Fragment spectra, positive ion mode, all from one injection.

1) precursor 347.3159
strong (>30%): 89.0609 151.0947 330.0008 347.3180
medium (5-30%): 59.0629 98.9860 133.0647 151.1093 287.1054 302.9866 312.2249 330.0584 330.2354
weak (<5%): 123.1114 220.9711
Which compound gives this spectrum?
Composition C20H43O4+; not identified further. A better scan would help confirm this. Retention time: 2.7 min.

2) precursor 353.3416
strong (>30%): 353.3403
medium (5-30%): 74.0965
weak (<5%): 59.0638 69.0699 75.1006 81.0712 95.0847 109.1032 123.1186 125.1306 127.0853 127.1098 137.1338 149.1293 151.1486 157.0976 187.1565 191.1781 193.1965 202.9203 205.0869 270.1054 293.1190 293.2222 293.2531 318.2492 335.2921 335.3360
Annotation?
Composition C23H45O2+; not identified further. This ion alone may not settle the call. Retention time: 2.8 min.

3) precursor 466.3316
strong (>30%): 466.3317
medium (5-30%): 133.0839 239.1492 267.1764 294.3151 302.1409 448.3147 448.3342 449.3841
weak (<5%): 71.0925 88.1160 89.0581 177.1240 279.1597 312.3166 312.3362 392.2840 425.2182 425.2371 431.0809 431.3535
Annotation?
Ion formula probably C23H49NO6P+. Retention time: 3.0 min.

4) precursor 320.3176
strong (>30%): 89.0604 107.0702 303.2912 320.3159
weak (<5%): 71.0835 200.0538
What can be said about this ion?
Tentatively 2-(2-tetradecoxyethoxy)ethanol, CCCCCCCCCCCCCCOCCOCCO or a related isomer (C18H38O3, [M+NH4]+). Confidence 0.62. Retention time: 2.8 min.
Possible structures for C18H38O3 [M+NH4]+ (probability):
2-(2-tetradecoxyethoxy)ethanol, CCCCCCCCCCCCCCOCCOCCO, p=62%
other, p=38%
Assigned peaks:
320.3159 = precursor
303.2912 = C18H39O3+ (loss of NH3)
107.0702 = C4H11O3+

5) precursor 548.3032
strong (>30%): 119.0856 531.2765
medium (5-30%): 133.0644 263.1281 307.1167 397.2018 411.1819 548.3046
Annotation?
C33H42NO6+; most likely C33H38O6 as [M+NH4]+. No structure assigned. Confidence 0.90. Retention time: 2.7 min.
Assigned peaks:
548.3046 = precursor
531.2765 = C33H39O6+ (loss of NH3)
411.1819 = C24H27O6+
397.2018 = C24H29O5+
307.1167 = C16H19O6+
263.1281 = C15H19O4+
133.0644 = C9H9O+
119.0856 = C9H11+

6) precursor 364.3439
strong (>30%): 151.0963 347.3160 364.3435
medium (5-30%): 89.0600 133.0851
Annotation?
Likely 2-[2-(2-tetradecoxyethoxy)ethoxy]ethanol, CCCCCCCCCCCCCCOCCOCCOCCO or a close isomer (C20H42O4, [M+NH4]+). Class: Organooxygen compounds. Confidence 0.72. Retention time: 2.7 min.
Possible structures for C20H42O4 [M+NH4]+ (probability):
2-[2-(2-tetradecoxyethoxy)ethoxy]ethanol, CCCCCCCCCCCCCCOCCOCCOCCO, p=72%
other, p=28%
Assigned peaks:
364.3435 = precursor
347.3160 = C20H43O4+ (loss of NH3)
151.0963 = C6H15O4+

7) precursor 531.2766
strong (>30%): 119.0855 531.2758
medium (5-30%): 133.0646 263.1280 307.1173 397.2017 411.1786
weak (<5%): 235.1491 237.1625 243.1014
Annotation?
Ion formula probably C33H39O6+. This ion alone may not settle the call. Confidence 0.88. Retention time: 2.7 min.
Assigned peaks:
531.2758 = precursor
411.1786 = C24H27O6+
397.2017 = C24H29O5+
307.1173 = C16H19O6+
263.1280 = C15H19O4+
243.1014 = C15H15O3+
235.1491 = C18H19+
133.0646 = C9H9O+
119.0855 = C9H11+

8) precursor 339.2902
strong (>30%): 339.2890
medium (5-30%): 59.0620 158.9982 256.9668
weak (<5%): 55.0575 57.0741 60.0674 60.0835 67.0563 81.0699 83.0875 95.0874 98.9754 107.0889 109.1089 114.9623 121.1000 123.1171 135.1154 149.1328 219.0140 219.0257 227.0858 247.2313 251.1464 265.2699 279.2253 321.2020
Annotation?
Fragments with one fitting formula: 149.1328 C11H17+, 123.1171 C9H15+, 81.0699 C6H9+. Retention time: 2.9 min.

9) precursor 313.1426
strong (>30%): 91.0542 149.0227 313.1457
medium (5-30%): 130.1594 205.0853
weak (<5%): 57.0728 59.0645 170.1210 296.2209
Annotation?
Likely Benzyl butyl phthalate, CCCCOC(=O)c1ccccc1C(=O)OCc1ccccc1 or a close isomer (C19H20O4, [M+H]+). A better scan would help confirm this. Confidence 0.82. Retention time: 2.9 min.
Possible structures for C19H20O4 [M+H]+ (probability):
Benzyl butyl phthalate, CCCCOC(=O)c1ccccc1C(=O)OCc1ccccc1, p=82%
other, p=18%
Assigned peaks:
313.1457 = precursor
205.0853 = C12H13O3+
149.0227 = C8H5O3+
91.0542 = C7H7+

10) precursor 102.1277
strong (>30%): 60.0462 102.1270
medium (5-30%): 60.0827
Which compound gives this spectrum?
Ion formula probably C6H16N+. Retention time: 2.9 min.

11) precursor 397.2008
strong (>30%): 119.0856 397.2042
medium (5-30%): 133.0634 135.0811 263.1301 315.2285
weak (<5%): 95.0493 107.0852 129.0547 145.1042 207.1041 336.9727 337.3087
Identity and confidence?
Fragments with one fitting formula: 135.0811 C9H11O+, 119.0856 C9H11+. Retention time: 2.8 min.

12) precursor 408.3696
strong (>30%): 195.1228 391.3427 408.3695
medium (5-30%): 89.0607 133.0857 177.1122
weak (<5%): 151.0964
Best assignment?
Tentatively 2-[2-[2-(2-tetradecoxyethoxy)ethoxy]ethoxy]ethanol, CCCCCCCCCCCCCCOCCOCCOCCOCCO or a related isomer (C22H46O5, [M+NH4]+). Class: Organooxygen compounds. Confidence 0.51. Retention time: 2.6 min.
Possible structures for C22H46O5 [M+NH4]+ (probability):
2-[2-[2-(2-tetradecoxyethoxy)ethoxy]ethoxy]ethanol, CCCCCCCCCCCCCCOCCOCCOCCOCCO, p=51%
other, p=49%
Assigned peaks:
408.3695 = precursor
391.3427 = C22H47O5+ (loss of NH3)
195.1228 = C8H19O5+

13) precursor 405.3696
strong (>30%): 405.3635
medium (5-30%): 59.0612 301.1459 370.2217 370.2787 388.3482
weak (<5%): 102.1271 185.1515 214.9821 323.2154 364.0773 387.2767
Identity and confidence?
Fragments with one fitting formula: 102.1271 C6H16N+, 59.0612 C2H7N2+. Retention time: 2.8 min.

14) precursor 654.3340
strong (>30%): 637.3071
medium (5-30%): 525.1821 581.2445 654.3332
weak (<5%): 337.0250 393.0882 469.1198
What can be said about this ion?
[M+NH4]+ of C33H50O8P2; best candidate, uncertain: CC(C)(C)c1ccc(OP2(=O)OCC3(CO2)COP(=O)(Oc2ccc(C(C)(C)C)cc2C(C)(C)C)OC3)c(C(C)(C)C)c1. Confidence 0.63. Retention time: 2.6 min.
Possible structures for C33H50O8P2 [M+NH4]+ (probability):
CC(C)(C)c1ccc(OP2(=O)OCC3(CO2)COP(=O)(Oc2ccc(C(C)(C)C)cc2C(C)(C)C)OC3)c(C(C)(C)C)c1, p=63%
other, p=37%
Assigned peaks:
654.3332 = precursor
637.3071 = C33H51O8P2+ (loss of NH3)
581.2445 = C29H43O8P2+ (loss of C4H11N)
525.1821 = C25H35O8P2+

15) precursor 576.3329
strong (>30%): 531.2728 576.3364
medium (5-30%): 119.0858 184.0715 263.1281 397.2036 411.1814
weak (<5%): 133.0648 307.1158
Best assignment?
Losses from the precursor: C2H7N to 531.2728. Fragments with one fitting formula: 119.0858 C9H11+. Tentative formulas, best first: C35H46NO6+ 0.16. Retention time: 2.7 min.

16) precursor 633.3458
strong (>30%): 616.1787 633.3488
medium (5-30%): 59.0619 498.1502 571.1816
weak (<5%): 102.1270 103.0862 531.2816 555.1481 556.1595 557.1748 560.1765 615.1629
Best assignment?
Fragments with one fitting formula: 103.0862 C4H11N2O+, 102.1270 C6H16N+. Retention time: 2.9 min.

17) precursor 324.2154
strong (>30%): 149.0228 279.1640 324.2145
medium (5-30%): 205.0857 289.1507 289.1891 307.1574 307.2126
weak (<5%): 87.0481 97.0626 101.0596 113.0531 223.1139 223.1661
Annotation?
Ion formula probably C18H30NO4+. A better scan would help confirm this. Retention time: 3.0 min.

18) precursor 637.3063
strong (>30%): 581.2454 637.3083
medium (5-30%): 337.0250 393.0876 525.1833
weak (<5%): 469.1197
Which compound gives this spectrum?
Ion formula probably C33H51O8P2+. This ion alone may not settle the call. Confidence 0.76. Retention time: 2.6 min.
Assigned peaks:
637.3083 = precursor
581.2454 = C29H43O8P2+ (loss of C4H8)
525.1833 = C25H35O8P2+
469.1197 = C21H27O8P2+
393.0876 = C15H23O8P2+

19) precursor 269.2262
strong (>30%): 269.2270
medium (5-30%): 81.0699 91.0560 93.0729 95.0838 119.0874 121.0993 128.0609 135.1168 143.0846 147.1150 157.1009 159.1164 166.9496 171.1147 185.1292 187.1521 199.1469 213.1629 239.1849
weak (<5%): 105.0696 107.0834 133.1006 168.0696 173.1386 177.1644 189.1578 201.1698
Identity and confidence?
Composition C20H29+; not identified further. Retention time: 2.6 min.

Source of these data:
Source: Mus musculus
Treatment: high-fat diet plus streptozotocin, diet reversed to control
Time: 24 weeks of age
Strain: C57BL/6
Material: plasma
Study: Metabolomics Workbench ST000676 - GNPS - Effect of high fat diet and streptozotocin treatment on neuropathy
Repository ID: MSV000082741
